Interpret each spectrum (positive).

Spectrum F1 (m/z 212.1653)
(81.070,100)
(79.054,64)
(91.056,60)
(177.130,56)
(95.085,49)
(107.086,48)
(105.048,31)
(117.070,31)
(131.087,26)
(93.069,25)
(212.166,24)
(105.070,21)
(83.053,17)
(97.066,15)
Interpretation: Composition C12H22NO2+; not identified further. A better scan would help confirm this. tR 2.8 min.
Assigned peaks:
212.166: C12H22NO2+ precursor
177.130: C12H17O+ loss of H2O + NH3
131.087: C10H11+ loss of C2H11NO2
117.070: C9H9+ loss of C3H13NO2
107.086: C8H11+
105.070: C8H9+
97.066: C6H9O+
95.085: C7H11+
93.069: C7H9+
81.070: C6H9+
79.054: C6H7+

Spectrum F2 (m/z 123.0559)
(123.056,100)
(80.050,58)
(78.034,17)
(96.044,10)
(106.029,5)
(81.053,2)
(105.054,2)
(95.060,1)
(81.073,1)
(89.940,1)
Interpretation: [M+H]+ of C6H6N2O, probably Nicotinamide, NC(=O)c1cccnc1. tR 2.8 min.
Assigned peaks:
123.056: C6H7N2O+ precursor
106.029: C6H4NO+ loss of NH3
96.044: C5H6NO+ loss of HCN
80.050: C5H6N+ loss of HNCO
78.034: C5H4N+ loss of CH3NO
Ranked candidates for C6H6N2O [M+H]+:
Nicotinamide, NC(=O)c1cccnc1 (0.90)
something else (0.10)

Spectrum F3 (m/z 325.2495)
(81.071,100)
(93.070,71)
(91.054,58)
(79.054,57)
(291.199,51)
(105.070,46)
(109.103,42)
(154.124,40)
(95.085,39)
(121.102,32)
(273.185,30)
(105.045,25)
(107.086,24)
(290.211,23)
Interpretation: Tentative composition C18H33N2O3+. A better scan would help confirm this. tR 2.8 min.
Assigned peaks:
290.211: C18H28NO2+ loss of H2O + NH3
154.124: C9H16NO+
121.102: C9H13+
109.103: C8H13+
107.086: C8H11+
105.070: C8H9+
105.045: C6H5N2+
95.085: C7H11+
93.070: C7H9+
91.054: C7H7+
81.071: C6H9+
79.054: C6H7+

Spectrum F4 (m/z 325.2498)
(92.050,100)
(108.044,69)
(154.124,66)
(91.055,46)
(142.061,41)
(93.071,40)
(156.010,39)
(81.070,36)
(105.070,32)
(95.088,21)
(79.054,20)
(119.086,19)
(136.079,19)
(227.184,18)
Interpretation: Tentative composition C18H33N2O3+. A better scan would help confirm this. tR 2.8 min.
Assigned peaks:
154.124: C9H16NO+
119.086: C9H11+
108.044: C6H6NO+
105.070: C8H9+
93.071: C7H9+
92.050: C6H6N+
91.055: C7H7+
81.070: C6H9+
79.054: C6H7+

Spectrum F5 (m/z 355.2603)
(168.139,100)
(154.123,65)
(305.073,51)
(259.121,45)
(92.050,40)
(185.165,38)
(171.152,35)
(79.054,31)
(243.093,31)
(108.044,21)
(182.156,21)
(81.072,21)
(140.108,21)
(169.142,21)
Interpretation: Composition C19H35N2O4+; not identified further. A better scan would help confirm this. tR 2.8 min.
Assigned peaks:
185.165: C10H21N2O+
182.156: C11H20NO+
168.139: C10H18NO+
154.123: C9H16NO+
140.108: C8H14NO+
108.044: C6H6NO+
92.050: C6H6N+
79.054: C6H7+

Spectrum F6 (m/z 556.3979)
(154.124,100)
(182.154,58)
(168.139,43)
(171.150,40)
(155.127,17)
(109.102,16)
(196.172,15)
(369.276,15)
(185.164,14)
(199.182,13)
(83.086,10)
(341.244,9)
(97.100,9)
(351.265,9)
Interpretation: Tentative composition C29H54N3O7+. tR 2.9 min.
Assigned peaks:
369.276: C20H37N2O4+
351.265: C20H35N2O3+
341.244: C18H33N2O4+
199.182: C11H23N2O+
196.172: C12H22NO+
185.164: C10H21N2O+
182.154: C11H20NO+
171.150: C9H19N2O+
168.139: C10H18NO+
154.124: C9H16NO+
109.102: C8H13+
97.100: C7H13+
83.086: C6H11+

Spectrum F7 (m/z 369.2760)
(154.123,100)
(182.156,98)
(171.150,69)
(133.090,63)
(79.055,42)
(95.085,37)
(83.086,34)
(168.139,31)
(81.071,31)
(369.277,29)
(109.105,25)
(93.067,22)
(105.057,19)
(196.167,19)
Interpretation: Tentative composition C20H37N2O4+. A better scan would help confirm this. tR 2.9 min.
Assigned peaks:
369.277: C20H37N2O4+ precursor
182.156: C11H20NO+
171.150: C9H19N2O+
168.139: C10H18NO+
154.123: C9H16NO+
95.085: C7H11+
93.067: C2H9N2O2+
83.086: C6H11+
81.071: C6H9+
79.055: C6H7+
Ranked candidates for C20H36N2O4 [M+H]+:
NCC1(CC(=O)OCCOC(=O)CC2(CN)CCCCC2)CCCCC1 (0.24)
something else (0.76)

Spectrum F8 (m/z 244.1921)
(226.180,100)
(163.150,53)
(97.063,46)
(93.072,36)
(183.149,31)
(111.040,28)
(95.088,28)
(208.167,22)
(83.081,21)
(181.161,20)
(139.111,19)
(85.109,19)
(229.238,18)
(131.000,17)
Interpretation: Tentative composition C13H26NO3+. tR 2.9 min.
Assigned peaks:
226.180: C13H24NO2+ loss of H2O
208.167: C13H22NO+ loss of 2 H2O
163.150: C12H19+ loss of CH7NO3
139.111: C9H15O+
95.088: C7H11+
93.072: C7H9+

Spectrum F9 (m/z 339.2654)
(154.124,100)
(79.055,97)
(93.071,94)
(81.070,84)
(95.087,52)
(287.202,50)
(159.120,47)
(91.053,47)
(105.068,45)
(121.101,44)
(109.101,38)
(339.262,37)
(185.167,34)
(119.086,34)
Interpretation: Composition C19H35N2O3+; not identified further. A better scan would help confirm this. tR 2.9 min.
Assigned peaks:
339.262: C19H35N2O3+ precursor
185.167: C10H21N2O+
154.124: C9H16NO+
121.101: C9H13+
119.086: C9H11+
109.101: C8H13+
95.087: C7H11+
93.071: C7H9+
91.053: C7H7+
81.070: C6H9+
79.055: C6H7+

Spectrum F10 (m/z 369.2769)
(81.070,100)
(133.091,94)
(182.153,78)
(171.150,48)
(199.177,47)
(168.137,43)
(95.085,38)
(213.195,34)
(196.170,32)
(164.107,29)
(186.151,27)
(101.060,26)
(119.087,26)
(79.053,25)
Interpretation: Tentative composition C20H37N2O4+. A better scan would help confirm this. tR 2.9 min.
Assigned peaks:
213.195: C12H25N2O+
196.170: C12H22NO+
186.151: C10H20NO2+
182.153: C11H20NO+
171.150: C9H19N2O+
168.137: C10H18NO+
164.107: C10H14NO+
119.087: C9H11+
101.060: C5H9O2+
95.085: C7H11+
81.070: C6H9+
79.053: C6H7+
Ranked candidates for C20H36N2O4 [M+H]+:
NCC1(CC(=O)OCCOC(=O)CC2(CN)CCCCC2)CCCCC1 (0.24)
something else (0.76)

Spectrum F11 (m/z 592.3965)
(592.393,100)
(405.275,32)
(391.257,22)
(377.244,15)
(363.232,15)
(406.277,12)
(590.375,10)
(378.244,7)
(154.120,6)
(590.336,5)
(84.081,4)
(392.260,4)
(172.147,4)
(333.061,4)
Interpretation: By mass alone: 84.081 C5H10N+. No confident formula. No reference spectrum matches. tR 3.0 min.

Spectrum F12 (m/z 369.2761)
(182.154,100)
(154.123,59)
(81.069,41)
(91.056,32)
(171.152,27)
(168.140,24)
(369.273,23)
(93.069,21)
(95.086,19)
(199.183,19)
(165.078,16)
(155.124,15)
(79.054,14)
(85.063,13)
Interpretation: Tentative composition C20H37N2O4+. tR 3.0 min.
Assigned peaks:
369.273: C20H37N2O4+ precursor
199.183: C11H23N2O+
182.154: C11H20NO+
168.140: C10H18NO+
154.123: C9H16NO+
95.086: C7H11+
93.069: C7H9+
85.063: C5H9O+
81.069: C6H9+
79.054: C6H7+

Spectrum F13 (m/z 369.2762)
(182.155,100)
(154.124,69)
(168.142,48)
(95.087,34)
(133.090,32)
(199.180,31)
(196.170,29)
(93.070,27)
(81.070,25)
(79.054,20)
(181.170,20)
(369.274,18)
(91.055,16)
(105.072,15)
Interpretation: Tentative composition C20H37N2O4+. A better scan would help confirm this. tR 3.0 min.
Assigned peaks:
369.274: C20H37N2O4+ precursor
199.180: C11H23N2O+
196.170: C12H22NO+
182.155: C11H20NO+
181.170: C11H21N2+
154.124: C9H16NO+
105.072: C8H9+
95.087: C7H11+
93.070: C7H9+
91.055: C7H7+
81.070: C6H9+
79.054: C6H7+
Ranked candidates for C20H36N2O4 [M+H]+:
NCC1(CC(=O)OCCOC(=O)CC2(CN)CCCCC2)CCCCC1 (0.24)
something else (0.76)

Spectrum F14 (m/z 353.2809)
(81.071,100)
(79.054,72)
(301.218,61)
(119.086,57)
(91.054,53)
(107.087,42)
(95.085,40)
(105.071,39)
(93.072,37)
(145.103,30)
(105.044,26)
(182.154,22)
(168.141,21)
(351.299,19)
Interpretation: By mass alone: 107.087 C8H11+, 93.072 C7H9+, 81.071 C6H9+. Ranked ion formulas (unconfirmed): C20H37N2O3+ (score 0.48, explains 78%). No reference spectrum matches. tR 3.0 min.

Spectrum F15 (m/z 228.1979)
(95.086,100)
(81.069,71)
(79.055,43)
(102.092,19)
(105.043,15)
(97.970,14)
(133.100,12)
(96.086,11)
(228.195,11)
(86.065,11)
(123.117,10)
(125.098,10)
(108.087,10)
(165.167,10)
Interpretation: Tentative composition C13H26NO2+. tR 3.0 min.
Assigned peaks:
228.195: C13H26NO2+ precursor
133.100: C10H13+ loss of C3H13NO2
123.117: C9H15+
102.092: C5H12NO+
95.086: C7H11+
81.069: C6H9+
79.055: C6H7+

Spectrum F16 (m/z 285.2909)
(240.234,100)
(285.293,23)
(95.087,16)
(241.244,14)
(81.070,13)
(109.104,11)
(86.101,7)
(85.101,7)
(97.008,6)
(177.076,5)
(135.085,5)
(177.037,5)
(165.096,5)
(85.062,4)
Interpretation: Tentatively N-[3-(Dimethylamino)propyl]dodecanamide, CCCCCCCCCCCC(=O)NCCCN(C)C or a related isomer (C17H36N2O, [M+H]+). tR 3.1 min.
Assigned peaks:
285.293: C17H37N2O+ precursor
240.234: C15H30NO+ loss of C2H7N
95.087: C7H11+
85.101: C6H13+
81.070: C6H9+
Ranked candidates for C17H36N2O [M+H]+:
N-[3-(Dimethylamino)propyl]dodecanamide, CCCCCCCCCCCC(=O)NCCCN(C)C (0.31)
N-[2-(dimethylamino)ethyl]tridecanamide, CCCCCCCCCCCCC(=O)NCCN(C)C (0.16)
N-[3-(ethylamino)propyl]dodecanamide, CCCCCCCCCCCC(=O)NCCCNCC (0.07)
something else (0.46)

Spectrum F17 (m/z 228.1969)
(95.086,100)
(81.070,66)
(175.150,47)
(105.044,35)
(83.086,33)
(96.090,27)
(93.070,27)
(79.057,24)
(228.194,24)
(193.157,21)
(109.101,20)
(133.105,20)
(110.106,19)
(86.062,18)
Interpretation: C13H26NO2+; most likely C13H25NO2 as [M+H]+. No structure assigned. tR 3.1 min.
Assigned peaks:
228.194: C13H26NO2+ precursor
175.150: C13H19+ loss of 2 H2O + NH3
109.101: C8H13+
95.086: C7H11+
93.070: C7H9+
86.062: C4H8NO+
83.086: C6H11+
81.070: C6H9+

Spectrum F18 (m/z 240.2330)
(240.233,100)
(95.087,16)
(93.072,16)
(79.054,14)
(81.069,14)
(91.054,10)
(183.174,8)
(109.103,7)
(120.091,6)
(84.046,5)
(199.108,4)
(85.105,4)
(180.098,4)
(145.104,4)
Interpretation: Tentative composition C15H30NO+. Possibly formed in the source. tR 3.1 min.

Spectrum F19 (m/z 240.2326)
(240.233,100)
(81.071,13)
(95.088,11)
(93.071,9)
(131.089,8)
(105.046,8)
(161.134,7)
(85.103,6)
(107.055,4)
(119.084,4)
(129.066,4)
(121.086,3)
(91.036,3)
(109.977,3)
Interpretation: Tentative composition C15H30NO+. Possibly formed in the source. tR 3.1 min.

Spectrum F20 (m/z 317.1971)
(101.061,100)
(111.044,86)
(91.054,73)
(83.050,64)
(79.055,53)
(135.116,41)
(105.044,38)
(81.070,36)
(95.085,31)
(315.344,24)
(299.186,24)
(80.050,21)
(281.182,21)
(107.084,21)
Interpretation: Neutral losses: H2O to 299.186. Ranked ion formulas (unconfirmed): C17H25N4O2+ (score 0.67, explains 80%). If right, neutral C17H24N4O2, [M+H]+. If C17H25N4O2+: assigned ions: 299.186 C17H23N4O+, 135.116 C10H15+, 111.044 C6H7O2+, 107.084 C8H11+, 105.044 C6H5N2+, 101.061 C5H9O2+, 95.085 C7H11+, 91.054 C7H7+, 83.050 C5H7O+, 81.070 C6H9+, 80.050 C5H6N+, 79.055 C6H7+. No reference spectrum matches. tR 3.1 min.

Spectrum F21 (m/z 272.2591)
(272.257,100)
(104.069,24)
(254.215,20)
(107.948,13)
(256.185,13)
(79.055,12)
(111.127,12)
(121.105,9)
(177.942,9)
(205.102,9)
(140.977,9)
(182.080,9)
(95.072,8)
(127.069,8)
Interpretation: Tentative composition C16H34NO2+. A better scan would help confirm this. tR 3.2 min.

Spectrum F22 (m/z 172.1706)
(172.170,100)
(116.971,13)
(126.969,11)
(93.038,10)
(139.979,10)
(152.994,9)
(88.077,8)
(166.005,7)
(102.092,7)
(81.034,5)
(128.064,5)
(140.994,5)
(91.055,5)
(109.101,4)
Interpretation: Tentative composition C10H22NO+. A better scan would help confirm this. tR 3.3 min.

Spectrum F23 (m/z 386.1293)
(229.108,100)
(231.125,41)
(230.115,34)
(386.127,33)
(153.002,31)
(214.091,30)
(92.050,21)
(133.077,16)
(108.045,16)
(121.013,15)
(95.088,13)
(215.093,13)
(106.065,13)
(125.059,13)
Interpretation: C18H20N5O3S+; most likely C18H19N5O3S as [M+H]+. No structure assigned. tR 3.3 min.
Assigned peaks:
386.127: C18H20N5O3S+ precursor
231.125: C12H15N4O+
230.115: C14H16NO2+
229.108: C12H13N4O+
214.091: C10H16NO2S+
153.002: C7H5O2S+
133.077: C8H9N2+
125.059: C7H9O2+
121.013: C4HN4O+
108.045: C6H6NO+
106.065: C7H8N+
92.050: C6H6N+

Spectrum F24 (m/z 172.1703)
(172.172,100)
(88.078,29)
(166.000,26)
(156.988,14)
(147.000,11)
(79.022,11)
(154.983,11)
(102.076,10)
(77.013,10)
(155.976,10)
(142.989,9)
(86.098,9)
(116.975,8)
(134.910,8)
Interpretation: Tentative composition C10H22NO+. A better scan would help confirm this. tR 3.3 min.

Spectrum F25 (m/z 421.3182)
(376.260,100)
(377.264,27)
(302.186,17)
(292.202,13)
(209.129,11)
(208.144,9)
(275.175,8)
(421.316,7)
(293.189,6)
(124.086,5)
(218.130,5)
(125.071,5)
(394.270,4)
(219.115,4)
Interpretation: Neutral losses: C2H7N to 376.260. Ranked ion formulas (unconfirmed): C23H41N4O3+ (score 0.20, explains 91%). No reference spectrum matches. tR 3.4 min.

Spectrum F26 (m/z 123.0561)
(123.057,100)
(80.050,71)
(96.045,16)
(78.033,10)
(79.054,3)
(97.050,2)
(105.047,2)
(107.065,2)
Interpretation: [M+H]+ of C6H6N2O, probably Nicotinamide, NC(=O)c1cccnc1. Class: Pyridines and derivatives. A better scan would help confirm this. tR 3.4 min.
Assigned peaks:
123.057: C6H7N2O+ precursor
96.045: C5H6NO+ loss of HCN
80.050: C5H6N+ loss of HNCO
78.033: C5H4N+ loss of CH3NO
Ranked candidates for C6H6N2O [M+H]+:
Nicotinamide, NC(=O)c1cccnc1 (0.81)
something else (0.19)

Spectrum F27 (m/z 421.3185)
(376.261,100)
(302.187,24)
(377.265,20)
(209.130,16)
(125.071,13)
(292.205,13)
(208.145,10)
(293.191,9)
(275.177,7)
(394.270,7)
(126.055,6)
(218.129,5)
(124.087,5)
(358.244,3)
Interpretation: Neutral losses: C2H7N to 376.261. Ranked ion formulas (unconfirmed): C23H41N4O3+ (score 0.10, explains 77%). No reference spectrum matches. tR 3.4 min.

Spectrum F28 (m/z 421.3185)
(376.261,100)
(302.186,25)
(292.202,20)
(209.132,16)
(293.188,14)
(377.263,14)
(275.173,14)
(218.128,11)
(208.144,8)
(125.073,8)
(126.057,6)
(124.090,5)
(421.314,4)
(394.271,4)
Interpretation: Neutral losses: C2H7N to 376.261. By mass alone: 126.057 C6H8NO2+, 125.073 C6H9N2O+. Ranked ion formulas (unconfirmed): C23H41N4O3+ (score 0.11, explains 83%). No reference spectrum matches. tR 3.5 min.

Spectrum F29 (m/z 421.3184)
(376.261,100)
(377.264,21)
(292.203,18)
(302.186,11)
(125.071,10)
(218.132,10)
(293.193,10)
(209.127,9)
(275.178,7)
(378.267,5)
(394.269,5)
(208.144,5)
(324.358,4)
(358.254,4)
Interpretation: Neutral losses: C2H7N to 376.261. Ranked ion formulas (unconfirmed): C23H41N4O3+ (score 0.13, explains 85%). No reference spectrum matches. tR 3.5 min.

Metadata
Mass spectrometer: maXis
Run type: blank
Project: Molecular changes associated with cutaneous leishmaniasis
